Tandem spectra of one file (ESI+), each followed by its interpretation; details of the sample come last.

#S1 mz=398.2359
strong (>30%): 149.0247 [C8H5O3+] 398.2317 [precursor]
medium (5-30%): 150.0289 240.1014 [C15H14NO2+] 250.0885 268.0990 [C16H14NO3+] 296.1262 [C18H18NO3+]
weak (<5%): 161.0272 163.9617 167.0360 198.0522 198.0742 [C9H12NO4+] 204.0887 233.1132 239.0923 252.0618 266.0865 274.8559 311.1068 314.1440 366.4389 370.1935
Annotation: [M+H]+ of C24H31NO4; best candidate, uncertain: Diethylamino hydroxybenzoyl hexyl benzoate, CCCCCCOC(=O)c1ccccc1C(=O)c1ccc(N(CC)CC)cc1O. Likely class: Benzene and substituted derivatives. (p = 0.56). Observed at 7.1 min.
Possible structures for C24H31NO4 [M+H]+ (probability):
Diethylamino hydroxybenzoyl hexyl benzoate, CCCCCCOC(=O)c1ccccc1C(=O)c1ccc(N(CC)CC)cc1O: 0.56
hexyl 2-[5-(diethylamino)-2-hydroxybenzoyl]benzoate, CCCCCCOC(=O)c1ccccc1C(=O)c1cc(N(CC)CC)ccc1O: 0.04
not listed: 0.40

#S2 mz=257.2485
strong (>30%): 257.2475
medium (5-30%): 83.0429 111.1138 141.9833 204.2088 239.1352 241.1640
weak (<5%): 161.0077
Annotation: Composition C16H33O2+; not identified further. This scan alone may not settle the call. Observed at 7.6 min.

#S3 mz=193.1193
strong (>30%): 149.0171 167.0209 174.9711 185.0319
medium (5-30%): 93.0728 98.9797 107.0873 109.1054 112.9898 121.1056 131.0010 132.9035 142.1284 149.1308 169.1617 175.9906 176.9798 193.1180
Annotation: Mass differences fit CO2 to 149.1308. No formula scored well. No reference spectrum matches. Observed at 6.8 min.

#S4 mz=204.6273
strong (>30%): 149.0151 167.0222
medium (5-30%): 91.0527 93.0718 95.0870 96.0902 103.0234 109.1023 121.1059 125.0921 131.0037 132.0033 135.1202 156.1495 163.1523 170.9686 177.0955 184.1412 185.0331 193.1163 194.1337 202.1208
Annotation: No formula scored well. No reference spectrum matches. Observed at 6.7 min.

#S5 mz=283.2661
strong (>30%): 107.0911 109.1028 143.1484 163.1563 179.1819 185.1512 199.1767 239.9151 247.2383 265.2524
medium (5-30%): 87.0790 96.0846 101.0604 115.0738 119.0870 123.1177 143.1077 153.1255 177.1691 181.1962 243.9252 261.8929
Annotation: Tentatively the lipid FA 18:1 (C18H34O2, [M+H]+). Some main peaks are unassigned, so the spectrum may be mixed. Observed at 7.7 min.

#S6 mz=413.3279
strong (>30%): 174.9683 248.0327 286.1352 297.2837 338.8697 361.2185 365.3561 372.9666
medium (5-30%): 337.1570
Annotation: Tentative composition C22H46NaO5+. This ion alone may not settle the call. Observed at 7.4 min.

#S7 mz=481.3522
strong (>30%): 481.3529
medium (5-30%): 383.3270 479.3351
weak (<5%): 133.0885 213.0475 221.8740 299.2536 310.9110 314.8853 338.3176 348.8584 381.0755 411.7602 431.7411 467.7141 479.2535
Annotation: Tentative composition C26H50NaO6+. This ion alone may not settle the call. Observed at 7.7 min.

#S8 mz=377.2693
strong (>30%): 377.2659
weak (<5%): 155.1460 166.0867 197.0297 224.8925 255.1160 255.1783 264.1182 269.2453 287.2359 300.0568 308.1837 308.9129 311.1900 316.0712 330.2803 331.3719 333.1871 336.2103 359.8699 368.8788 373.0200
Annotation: Tentative composition C21H38NaO4+. This ion alone may not settle the call. Observed at 6.9 min.

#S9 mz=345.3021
strong (>30%): 95.0868 [C7H11+] 96.0905 123.1153 [C9H15+] 133.0850 176.1025 235.2479 253.2533 [C17H33O+ (loss of C3H8O3)] 254.2617 271.2715 307.9541 327.2966 330.3954
medium (5-30%): 81.0684 [C6H9+] 93.0687 [C7H9+] 151.1481 [C11H19+] 280.9569 307.1996 321.1563 328.6661 343.2072 345.3028 [precursor]
Annotation: Tentative composition C20H41O4+. (p = 0.55). Observed at 7.4 min.

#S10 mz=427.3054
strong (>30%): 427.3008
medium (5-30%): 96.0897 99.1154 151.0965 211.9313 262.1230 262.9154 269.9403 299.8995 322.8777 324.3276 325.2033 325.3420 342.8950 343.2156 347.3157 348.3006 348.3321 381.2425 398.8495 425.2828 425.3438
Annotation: Fragments with one fitting formula: 99.1154 C7H15+. Ranked ion formulas (unconfirmed): C24H43O6+ (38% of fragment height). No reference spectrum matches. Observed at 7.0 min.

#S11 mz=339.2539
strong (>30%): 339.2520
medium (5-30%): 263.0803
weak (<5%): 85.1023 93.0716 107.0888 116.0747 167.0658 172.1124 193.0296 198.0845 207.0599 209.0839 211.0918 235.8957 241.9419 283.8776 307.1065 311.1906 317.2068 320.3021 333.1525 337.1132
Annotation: Tentative composition C18H36NaO4+. This ion alone may not settle the call. Observed at 6.9 min.

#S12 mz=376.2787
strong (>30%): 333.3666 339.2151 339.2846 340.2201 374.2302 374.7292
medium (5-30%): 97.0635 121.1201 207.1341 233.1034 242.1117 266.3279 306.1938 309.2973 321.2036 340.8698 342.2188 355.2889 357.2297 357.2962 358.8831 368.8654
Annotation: Tentative composition C21H39NNaO3+. This ion alone may not settle the call. Some main peaks are unassigned, so the spectrum may be mixed. Observed at 7.4 min.

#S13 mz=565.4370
strong (>30%): 283.2623 [C18H35O2+]
medium (5-30%): 284.2653 311.2963 [C20H39O2+] 565.4443
weak (<5%): 153.1632 215.0446 222.8946 249.1346 297.2790 311.1830 322.8865 343.8736 406.2624 407.0472 450.2577 479.9005 521.4320 543.2305 543.7846 549.8187 562.4081 563.1221
Annotation: Tentative composition C30H61O9+. This scan alone may not settle the call. (p = 0.81). Observed at 7.6 min.

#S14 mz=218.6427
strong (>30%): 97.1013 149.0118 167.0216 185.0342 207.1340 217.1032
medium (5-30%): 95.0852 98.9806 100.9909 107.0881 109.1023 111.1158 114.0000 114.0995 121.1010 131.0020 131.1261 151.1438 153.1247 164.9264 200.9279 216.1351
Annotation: No formula scored well. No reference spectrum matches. Observed at 7.4 min.

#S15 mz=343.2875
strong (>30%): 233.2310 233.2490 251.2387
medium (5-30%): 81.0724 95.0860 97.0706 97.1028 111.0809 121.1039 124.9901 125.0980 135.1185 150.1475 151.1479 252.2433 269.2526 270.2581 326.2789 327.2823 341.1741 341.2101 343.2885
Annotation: Tentative composition C20H39O4+. This scan alone may not settle the call. Observed at 7.0 min.

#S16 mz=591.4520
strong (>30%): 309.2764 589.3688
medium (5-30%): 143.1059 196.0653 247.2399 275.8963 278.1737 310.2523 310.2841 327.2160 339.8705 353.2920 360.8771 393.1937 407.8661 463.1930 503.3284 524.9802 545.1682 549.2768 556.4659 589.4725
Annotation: Tentative composition C32H63O9+. This scan alone may not settle the call. Some main peaks are unassigned, so the spectrum may be mixed. Observed at 7.7 min.

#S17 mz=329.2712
strong (>30%): 123.1170 [C9H15+] 219.2101 [C16H27+] 237.2239 [C16H29O+ (loss of C3H8O3)] 255.2339 [C16H31O2+ (loss of C3H6O2)] 311.2597 [C19H35O3+ (loss of H2O)] 329.2683 [precursor]
medium (5-30%): 81.0686 [C6H9+] 95.0862 [C7H11+] 97.0651 [C6H9O+] 103.0397 [C4H7O3+] 107.0863 [C8H11+] 109.1014 [C8H13+] 125.0995 135.1238 137.1369 139.1140 149.1329 [C11H17+] 164.1545 220.2180 238.2209 254.8724 312.2638
Annotation: Likely the lipid MG 16:1 (C19H36O4, [M+H]+). (p = 0.74). Observed at 6.7 min.

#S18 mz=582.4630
strong (>30%): 283.2614 [C18H35O2+] 582.4573 [precursor]
medium (5-30%): 284.2639 565.4297 [C30H61O9+ (loss of NH3)] 566.4388
weak (<5%): 119.0877 133.0821 263.8985 265.1546 337.8678 338.9612 361.8742 415.3416 425.1568 501.3806 545.4067
Annotation: Tentative composition C30H64NO9+. This ion alone may not settle the call. (p = 0.70). Observed at 7.6 min.

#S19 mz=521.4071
strong (>30%): 283.2638 [C18H35O2+]
medium (5-30%): 284.2662 498.4949 507.4974
weak (<5%): 131.0736 133.0903 162.9056 204.0527 208.1046 238.1204 290.8960 291.1917 345.2075 346.2958 359.0172 395.4788 405.2069 431.7885 446.8477 453.9206 480.4878 501.0859
Annotation: Tentatively CCCCCCCCCCCCCCCC(=O)OCCOCCOCCOCCOCCOCCO or a related isomer (C28H56O8, [M+H]+). This scan alone may not settle the call. (p = 0.57). Observed at 7.6 min.
Possible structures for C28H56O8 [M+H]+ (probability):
CCCCCCCCCCCCCCCC(=O)OCCOCCOCCOCCOCCOCCO: 0.57
not listed: 0.43

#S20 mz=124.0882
strong (>30%): 124.0875 [precursor]
medium (5-30%): 83.0613 [C4H7N2+ (loss of C2H3N)] 106.9895
Annotation: Tentative composition C6H10N3+. This scan alone may not settle the call. (p = 0.71). Observed at 7.6 min.

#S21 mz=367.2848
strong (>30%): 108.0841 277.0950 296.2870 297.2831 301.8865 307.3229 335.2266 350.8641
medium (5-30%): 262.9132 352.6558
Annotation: Tentative composition C20H40NaO4+. This ion alone may not settle the call. Some main peaks are unassigned, so the spectrum may be mixed. Observed at 7.5 min.

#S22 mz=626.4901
strong (>30%): 283.2645 [C18H35O2+] 626.4822 [precursor]
medium (5-30%): 89.0614 [C4H9O2+] 133.0876 [C6H13O3+] 284.2675 609.4504 610.4614
weak (<5%): 121.0663 177.1145 237.1623 282.1525 285.2678 297.2762 370.8943 407.1311 410.9933 437.1766 593.4286 606.3915 609.6165
Annotation: Tentatively CCCCCCCCCCCCCCCC(=O)OCCOCCOCCOCCOCCOCCOCCOCCO or a related isomer (C32H64O10, [M+NH4]+). This scan alone may not settle the call. (p = 0.58). Observed at 7.6 min.
Possible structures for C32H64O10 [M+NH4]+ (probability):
CCCCCCCCCCCCCCCC(=O)OCCOCCOCCOCCOCCOCCOCCOCCO: 0.58
not listed: 0.42

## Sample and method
Organism or sample type: Homo sapiens
MS platform: maXis
Study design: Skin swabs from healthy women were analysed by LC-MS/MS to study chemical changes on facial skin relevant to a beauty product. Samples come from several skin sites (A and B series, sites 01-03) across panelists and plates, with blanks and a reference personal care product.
Clinical group: healthy
Method: C18 reverse phase, ESI positive, maXis
Extract: ethanol-water 1:1
Material: facial skin swab
Study: Shiseido skin samples
Accession: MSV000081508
